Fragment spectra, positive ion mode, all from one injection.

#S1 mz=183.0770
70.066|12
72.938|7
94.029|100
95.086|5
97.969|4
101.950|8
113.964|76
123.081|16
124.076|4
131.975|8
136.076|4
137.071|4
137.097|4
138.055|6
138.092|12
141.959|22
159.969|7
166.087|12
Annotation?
C8H11N2O3+; most likely C8H10N2O3 as [M+H]+. No structure assigned. RT = 1.3 min

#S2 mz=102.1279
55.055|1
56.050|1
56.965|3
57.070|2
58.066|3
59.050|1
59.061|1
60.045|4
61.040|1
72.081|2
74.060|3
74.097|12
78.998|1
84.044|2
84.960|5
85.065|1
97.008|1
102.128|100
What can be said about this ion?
[M+H]+ of C6H15N, probably Triethylamine, CCN(CC)CC. Likely class: Organonitrogen compounds. RT = 1.4 min.
Fragment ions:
55.055 C4H7+
57.070 C4H9+
58.066 C3H8N+
72.081 C4H10N+
74.097 C4H12N+
102.128 C6H16N+ (precursor)
Structure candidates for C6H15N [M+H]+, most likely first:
Triethylamine, CCN(CC)CC 0.72
other 0.28

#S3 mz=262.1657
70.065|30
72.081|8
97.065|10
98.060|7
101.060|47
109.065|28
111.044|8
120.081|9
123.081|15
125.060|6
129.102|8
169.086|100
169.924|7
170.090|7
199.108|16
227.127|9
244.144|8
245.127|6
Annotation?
Tentative composition C12H24NO5+. RT = 1.4 min.
Fragment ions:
97.065 C6H9O+
101.060 C5H9O2+
109.065 C7H9O+
111.044 C6H7O2+
123.081 C8H11O+
125.060 C7H9O2+
169.086 C9H13O3+

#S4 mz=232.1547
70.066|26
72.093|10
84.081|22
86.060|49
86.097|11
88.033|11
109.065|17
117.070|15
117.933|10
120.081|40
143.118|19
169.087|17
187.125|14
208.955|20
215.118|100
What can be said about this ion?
Precursor loses C6H10O4 to 86.097. Low-mass fragments fit 86.097 C5H12N+, 86.060 C4H8NO+, 84.081 C5H10N+, 70.066 C4H8N+. RT = 1.3 min

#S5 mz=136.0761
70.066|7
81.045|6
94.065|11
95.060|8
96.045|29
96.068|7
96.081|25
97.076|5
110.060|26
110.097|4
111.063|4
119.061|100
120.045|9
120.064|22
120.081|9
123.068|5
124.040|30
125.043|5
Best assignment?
Tentative composition C8H10NO+. Much of the strong signal is not assigned to this ion. RT = 1.3 min

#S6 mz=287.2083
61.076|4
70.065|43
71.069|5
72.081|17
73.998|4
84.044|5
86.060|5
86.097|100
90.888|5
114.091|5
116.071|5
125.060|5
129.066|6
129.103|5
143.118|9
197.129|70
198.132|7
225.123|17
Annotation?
Formula candidates: C13H27N4O3+ 0.74. Top candidate: [M+H]+ of C13H26N4O3. Assuming C13H27N4O3+: assigned ions: 197.129 C10H17N2O2+, 143.118 C7H15N2O+, 129.103 C6H13N2O+, 129.066 C5H9N2O2+, 125.060 C7H9O2+, 116.071 C5H10NO2+, 114.091 C6H12NO+, 86.097 C5H12N+, 86.060 C4H8NO+, 84.044 C4H6NO+, 72.081 C4H10N+, 70.065 C4H8N+. RT = 1.4 min

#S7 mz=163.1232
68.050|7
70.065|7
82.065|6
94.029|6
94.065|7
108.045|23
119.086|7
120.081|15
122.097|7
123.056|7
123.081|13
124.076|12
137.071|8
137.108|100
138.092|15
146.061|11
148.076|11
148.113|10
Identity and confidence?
The ion is C10H15N2+. A better scan would help confirm this. RT = 1.3 min.
Fragment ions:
68.050 C4H6N+
70.065 C4H8N+
82.065 C5H8N+
94.065 C6H8N+
119.086 C9H11+
120.081 C8H10N+
122.097 C8H12N+
137.108 C8H13N2+

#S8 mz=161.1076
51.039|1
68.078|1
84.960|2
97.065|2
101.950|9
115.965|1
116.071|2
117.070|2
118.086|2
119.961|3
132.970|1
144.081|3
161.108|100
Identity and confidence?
C10H13N2+; most likely C10H12N2 as [M+H]+. No structure assigned. RT = 1.2 min

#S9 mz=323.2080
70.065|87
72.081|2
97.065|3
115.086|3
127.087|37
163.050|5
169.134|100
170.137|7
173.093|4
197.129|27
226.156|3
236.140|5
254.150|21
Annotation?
C16H27N4O3+; most likely C16H26N4O3 as [M+H]+. No structure assigned. RT = 1.3 min.
Fragment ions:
70.065 C4H8N+
127.087 C6H11N2O+
163.050 C8H7N2O2+
169.134 C9H17N2O+
173.093 C7H13N2O3+
197.129 C10H17N2O2+
236.140 C12H18N3O2+
254.150 C12H20N3O3+

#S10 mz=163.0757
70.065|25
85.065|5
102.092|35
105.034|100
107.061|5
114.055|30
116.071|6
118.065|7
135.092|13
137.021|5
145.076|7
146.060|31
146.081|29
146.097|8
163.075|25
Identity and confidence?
Low-mass fragments fit 118.065 C8H8N+, 107.061 C6H7N2+, 102.092 C5H12NO+, 85.065 C5H9O+, 70.065 C4H8N+. RT = 1.3 min

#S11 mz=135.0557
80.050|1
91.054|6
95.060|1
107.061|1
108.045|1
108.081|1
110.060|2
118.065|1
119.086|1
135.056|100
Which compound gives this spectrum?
The ion is C7H7N2O+. RT = 1.2 min

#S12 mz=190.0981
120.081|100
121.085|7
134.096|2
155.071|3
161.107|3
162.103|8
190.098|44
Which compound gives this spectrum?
The ion is C10H12N3O+. A better scan would help confirm this. RT = 1.3 min.
Fragment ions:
120.081 C8H10N+
162.103 C9H12N3+
190.098 C10H12N3O+ (precursor)

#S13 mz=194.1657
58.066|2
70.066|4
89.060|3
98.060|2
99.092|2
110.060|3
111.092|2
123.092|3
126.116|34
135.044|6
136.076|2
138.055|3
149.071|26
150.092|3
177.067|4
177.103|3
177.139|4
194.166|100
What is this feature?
Tentative composition C11H20N3+. Another ion of the same compound would help confirm this. RT = 1.4 min.
Fragment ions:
58.066 C3H8N+
70.066 C4H8N+
99.092 C5H11N2+
111.092 C6H11N2+
123.092 C7H11N2+
177.139 C11H17N2+
194.166 C11H20N3+ (precursor)

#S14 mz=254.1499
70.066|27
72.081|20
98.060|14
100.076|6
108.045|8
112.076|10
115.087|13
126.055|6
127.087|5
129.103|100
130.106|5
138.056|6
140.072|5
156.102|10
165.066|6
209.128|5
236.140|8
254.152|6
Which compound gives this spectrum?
Tentative composition C12H20N3O3+. A better scan would help confirm this. RT = 1.4 min.
Fragment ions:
70.066 C4H8N+
72.081 C4H10N+
98.060 C5H8NO+
100.076 C5H10NO+
108.045 C6H6NO+
112.076 C6H10NO+
115.087 C5H11N2O+
126.055 C6H8NO2+
127.087 C6H11N2O+
129.103 C6H13N2O+
138.056 C7H8NO2+
140.072 C7H10NO2+
156.102 C8H14NO2+
165.066 C8H9N2O2+
209.128 C11H17N2O2+
236.140 C12H18N3O2+
254.152 C12H20N3O3+ (precursor)

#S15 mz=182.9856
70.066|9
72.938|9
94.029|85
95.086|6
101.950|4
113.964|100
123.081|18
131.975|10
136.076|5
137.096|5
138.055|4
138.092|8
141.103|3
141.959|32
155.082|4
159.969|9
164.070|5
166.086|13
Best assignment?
Likely iron adduct ion: FeC5H7N2O2+. RT = 1.3 min

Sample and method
Organism or sample type: Homo sapiens
MS platform: Q Exactive
Study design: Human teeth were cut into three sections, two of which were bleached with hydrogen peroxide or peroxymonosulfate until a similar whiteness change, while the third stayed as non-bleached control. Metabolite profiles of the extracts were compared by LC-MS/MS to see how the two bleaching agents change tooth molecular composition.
Material: tooth crown (enamel and dentin)
Treatment: hydrogen peroxide bleaching
Method: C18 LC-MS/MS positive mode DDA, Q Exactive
Data set: phase 3 300 human teeth samples
Tags: teeth, Specialized metabolites, Bleaching
